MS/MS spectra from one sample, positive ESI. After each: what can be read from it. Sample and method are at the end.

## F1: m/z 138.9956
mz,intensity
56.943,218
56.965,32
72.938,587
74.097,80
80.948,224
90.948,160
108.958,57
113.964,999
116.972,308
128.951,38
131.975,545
Reads as inorganic or metal-containing ion. Confidence 0.80. It comes off at 496 s.

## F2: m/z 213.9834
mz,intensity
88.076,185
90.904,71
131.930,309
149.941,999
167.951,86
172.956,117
Reads as inorganic or metal-containing ion. Confidence 0.80. It comes off at 499 s.

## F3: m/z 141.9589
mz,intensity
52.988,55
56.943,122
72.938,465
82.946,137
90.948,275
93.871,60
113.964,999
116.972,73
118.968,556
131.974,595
Reads as inorganic or metal-containing ion. Confidence 0.80. It comes off at 501 s.

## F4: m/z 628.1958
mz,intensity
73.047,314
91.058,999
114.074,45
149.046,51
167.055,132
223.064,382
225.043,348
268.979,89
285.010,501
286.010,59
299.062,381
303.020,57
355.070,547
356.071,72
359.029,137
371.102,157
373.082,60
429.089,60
Reads as siloxane background ion. Confidence 0.95. It comes off at 524 s.

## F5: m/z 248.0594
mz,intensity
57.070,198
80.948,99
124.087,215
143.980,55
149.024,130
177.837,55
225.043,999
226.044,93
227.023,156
Reads as siloxane background ion. Confidence 0.95. It comes off at 525 s.

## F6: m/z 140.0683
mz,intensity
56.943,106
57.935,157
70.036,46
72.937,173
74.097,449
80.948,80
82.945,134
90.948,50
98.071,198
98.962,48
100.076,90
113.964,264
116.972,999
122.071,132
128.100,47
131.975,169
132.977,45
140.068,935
No formula scored well. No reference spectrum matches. It comes off at 545 s.

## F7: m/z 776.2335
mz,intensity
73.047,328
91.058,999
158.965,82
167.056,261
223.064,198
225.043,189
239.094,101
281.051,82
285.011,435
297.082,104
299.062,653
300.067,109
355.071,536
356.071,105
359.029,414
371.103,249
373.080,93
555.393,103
Reads as siloxane background ion. Confidence 0.95. It comes off at 571 s.

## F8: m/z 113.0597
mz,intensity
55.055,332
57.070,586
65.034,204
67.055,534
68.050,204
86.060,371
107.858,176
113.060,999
C6H9O2+; most likely C6H8O2 as [M+H]+. No structure assigned. Confidence 0.79. It comes off at 633 s.
Annotated peaks: 55.055: C4H7+ loss of C2H2O2; 57.070: C4H9+ loss of C2O2; 67.055: C5H7+ loss of CH2O2; 113.060: C6H9O2+ (precursor)
Chance of each structure for C6H8O2 [M+H]+: 3-oxabicyclo[3.1.0]hex-1(6)-en-6-ylmethanol, OCC1=C2COCC12 (12%); 5-methyl-3-oxabicyclo[3.1.0]hexan-2-one, CC12COC(=O)C1C2 (5%); 3-methyl-2,3-dihydropyran-6-one, CC1C=CC(=O)OC1 (4%); none of these (79%)

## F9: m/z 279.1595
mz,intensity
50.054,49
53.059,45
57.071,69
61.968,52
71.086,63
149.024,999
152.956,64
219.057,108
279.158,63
C16H23O4+; most likely C16H22O4 as [M+H]+. No structure assigned. Likely class: Benzene and substituted derivatives. Confidence 0.97. It comes off at 688 s.
Annotated peaks: 57.071: C4H9+; 71.086: C5H11+; 149.024: C8H5O3+; 279.158: C16H23O4+ (precursor)
Chance of each structure for C16H22O4 [M+H]+: Dibutyl phthalate, CCCCOC(=O)c1ccccc1C(=O)OCCCC (30%); Diisobutyl phthalate, CC(C)COC(=O)c1ccccc1C(=O)OCC(C)C (6%); none of these (64%)

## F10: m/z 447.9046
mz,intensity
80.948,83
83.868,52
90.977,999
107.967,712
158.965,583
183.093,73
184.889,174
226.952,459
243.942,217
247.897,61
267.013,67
Reads as inorganic or metal-containing ion. Confidence 0.80. It comes off at 712 s.

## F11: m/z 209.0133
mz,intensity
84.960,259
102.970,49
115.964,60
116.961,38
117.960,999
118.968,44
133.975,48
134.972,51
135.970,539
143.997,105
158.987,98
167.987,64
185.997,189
Reads as inorganic or metal-containing ion. Confidence 0.80. It comes off at 718 s.

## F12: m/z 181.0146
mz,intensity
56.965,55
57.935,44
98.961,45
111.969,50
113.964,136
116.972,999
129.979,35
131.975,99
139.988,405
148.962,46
Reads as inorganic or metal-containing ion. Confidence 0.80. It comes off at 719 s.

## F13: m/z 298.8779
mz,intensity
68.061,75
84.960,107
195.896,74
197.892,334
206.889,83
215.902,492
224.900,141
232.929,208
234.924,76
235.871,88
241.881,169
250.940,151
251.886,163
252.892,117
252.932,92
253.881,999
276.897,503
Reads as inorganic or metal-containing ion. Confidence 0.80. It comes off at 722 s.

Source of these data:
MS platform: Q Exactive
Run type: standard
Treatment: iron added
Data set: Cheese culture extracts 20190516
